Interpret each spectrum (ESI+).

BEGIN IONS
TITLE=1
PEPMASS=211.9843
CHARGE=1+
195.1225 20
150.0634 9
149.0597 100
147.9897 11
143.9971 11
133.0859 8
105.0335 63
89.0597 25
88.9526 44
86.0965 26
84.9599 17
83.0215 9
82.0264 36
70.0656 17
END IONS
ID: Not annotated. Eluted at 0.7 min.

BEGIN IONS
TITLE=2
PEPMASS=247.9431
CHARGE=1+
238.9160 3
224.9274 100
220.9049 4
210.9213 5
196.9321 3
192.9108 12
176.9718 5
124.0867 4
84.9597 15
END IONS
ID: Reads as inorganic or metal-containing ion. Estimated probability 0.80. Eluted at 0.8 min.

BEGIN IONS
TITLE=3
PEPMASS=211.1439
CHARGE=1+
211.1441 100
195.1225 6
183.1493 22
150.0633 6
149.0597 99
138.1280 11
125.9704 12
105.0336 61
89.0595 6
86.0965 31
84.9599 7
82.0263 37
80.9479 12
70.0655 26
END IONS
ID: Composition C11H19N2O2+; not identified further. Eluted at 1.0 min.

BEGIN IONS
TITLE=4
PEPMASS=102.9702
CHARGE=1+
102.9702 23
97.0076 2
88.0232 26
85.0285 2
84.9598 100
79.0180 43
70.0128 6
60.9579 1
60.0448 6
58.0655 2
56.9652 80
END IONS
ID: Losses from the precursor: H2O to 84.9598, CH2O2 to 56.9652. Eluted at 1.0 min.

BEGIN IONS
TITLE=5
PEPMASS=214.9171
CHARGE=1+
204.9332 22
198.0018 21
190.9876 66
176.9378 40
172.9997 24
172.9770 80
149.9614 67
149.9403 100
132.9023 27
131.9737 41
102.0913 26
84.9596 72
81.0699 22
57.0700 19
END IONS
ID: Not annotated. Eluted at 0.8 min.

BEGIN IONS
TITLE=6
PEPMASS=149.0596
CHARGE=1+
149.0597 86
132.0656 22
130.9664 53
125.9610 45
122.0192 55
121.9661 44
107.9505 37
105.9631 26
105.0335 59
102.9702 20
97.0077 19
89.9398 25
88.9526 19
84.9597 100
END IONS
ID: Ion formula probably C9H9O2+. May be an in-source fragment. Some main peaks are unassigned, so the spectrum may be mixed. Eluted at 1.0 min.

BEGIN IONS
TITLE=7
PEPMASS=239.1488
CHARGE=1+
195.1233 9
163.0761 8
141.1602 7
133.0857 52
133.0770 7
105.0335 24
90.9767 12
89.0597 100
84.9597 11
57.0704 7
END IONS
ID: [M+H]+ of C10H22O6, probably pentaethylene glycol, OCCOCCOCCOCCOCCO. Likely class: Organooxygen compounds. Estimated probability 0.86. Eluted at 1.0 min.
Possible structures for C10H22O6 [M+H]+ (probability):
  0.86 pentaethylene glycol, OCCOCCOCCOCCOCCO
  0.14 none of these
Peak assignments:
  195.1233 C8H19O5+ (C2H4O lost)
  133.0857 C6H13O3+ (*CCOCCOCCO)
  105.0335 C7H5O+ (C3H18O5 lost)
  89.0597 C4H9O2+ (*CCOCCO)
  57.0704 C4H9+ (C6H14O6 lost)

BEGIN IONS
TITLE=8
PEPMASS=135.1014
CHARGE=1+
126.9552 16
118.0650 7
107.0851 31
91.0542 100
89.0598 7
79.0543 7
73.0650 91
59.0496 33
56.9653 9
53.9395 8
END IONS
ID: C6H15O3+; most likely C6H14O3 as [M+H]+. No structure assigned. Eluted at 0.8 min.

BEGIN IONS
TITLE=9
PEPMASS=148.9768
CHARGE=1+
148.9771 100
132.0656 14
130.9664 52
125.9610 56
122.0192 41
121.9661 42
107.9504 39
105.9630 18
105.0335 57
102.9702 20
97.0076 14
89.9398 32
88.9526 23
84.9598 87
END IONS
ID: Reads as inorganic or metal-containing ion. Estimated probability 0.80. Eluted at 1.0 min.

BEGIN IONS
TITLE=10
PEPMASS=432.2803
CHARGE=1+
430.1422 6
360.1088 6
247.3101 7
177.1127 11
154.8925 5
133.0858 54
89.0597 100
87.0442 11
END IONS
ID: [M+NH4]+ of C18H38O10, probably Nonaethylene glycol, OCCOCCOCCOCCOCCOCCOCCOCCOCCO. Likely class: Organooxygen compounds. Estimated probability 0.86. Eluted at 0.6 min.
Possible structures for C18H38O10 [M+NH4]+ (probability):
  0.86 Nonaethylene glycol, OCCOCCOCCOCCOCCOCCOCCOCCOCCO
  0.14 none of these
Peak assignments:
  177.1127 C8H17O4+ (*CCOCCOCCOCCO)
  133.0858 C6H13O3+ (*CCOCCOCCO)
  89.0597 C4H9O2+ (*CCOCCO)
  87.0442 C4H7O2+

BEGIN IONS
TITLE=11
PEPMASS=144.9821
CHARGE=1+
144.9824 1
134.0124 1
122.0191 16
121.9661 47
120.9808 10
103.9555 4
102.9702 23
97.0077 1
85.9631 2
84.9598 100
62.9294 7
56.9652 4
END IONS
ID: Reads as inorganic or metal-containing ion. Estimated probability 0.80. Eluted at 0.9 min.

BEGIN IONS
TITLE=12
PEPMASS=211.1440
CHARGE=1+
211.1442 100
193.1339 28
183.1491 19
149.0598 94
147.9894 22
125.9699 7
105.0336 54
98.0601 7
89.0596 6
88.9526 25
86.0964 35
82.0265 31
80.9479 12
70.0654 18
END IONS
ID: Composition C11H19N2O2+; not identified further. Eluted at 0.7 min.

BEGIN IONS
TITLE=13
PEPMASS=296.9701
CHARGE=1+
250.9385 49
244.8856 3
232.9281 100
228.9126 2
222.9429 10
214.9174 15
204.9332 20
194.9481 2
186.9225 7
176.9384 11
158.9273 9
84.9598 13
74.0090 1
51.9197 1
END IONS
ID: Reads as inorganic or metal-containing ion. Estimated probability 0.80. Eluted at 0.7 min.

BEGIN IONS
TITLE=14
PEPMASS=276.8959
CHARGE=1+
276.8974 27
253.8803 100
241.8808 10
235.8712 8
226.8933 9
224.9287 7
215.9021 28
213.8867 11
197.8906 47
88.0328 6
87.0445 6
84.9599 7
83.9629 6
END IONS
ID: Reads as inorganic or metal-containing ion. Estimated probability 0.80. Eluted at 0.8 min.

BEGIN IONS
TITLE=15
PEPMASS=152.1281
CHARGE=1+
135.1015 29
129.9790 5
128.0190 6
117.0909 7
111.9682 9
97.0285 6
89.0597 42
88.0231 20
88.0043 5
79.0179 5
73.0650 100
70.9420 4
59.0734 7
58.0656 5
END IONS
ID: [M+NH4]+ of C6H14O3, probably 2-(2-Ethoxyethoxy)ethanol, CCOCCOCCO. Likely class: Organooxygen compounds. Estimated probability 0.78. Eluted at 0.6 min.
Possible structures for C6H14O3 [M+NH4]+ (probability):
  0.78 2-(2-Ethoxyethoxy)ethanol, CCOCCOCCO
  0.22 none of these
Peak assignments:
  135.1015 C6H15O3+ (NH3 lost)
  117.0909 C6H13O2+ (H2O + NH3 lost)
  89.0597 C4H9O2+ (C2H9NO lost)
  73.0650 C4H9O+ (*CCOCC)

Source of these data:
Instrument: Q Exactive
Sample: run type: blank
Title: SEED - Fpr1
Accession: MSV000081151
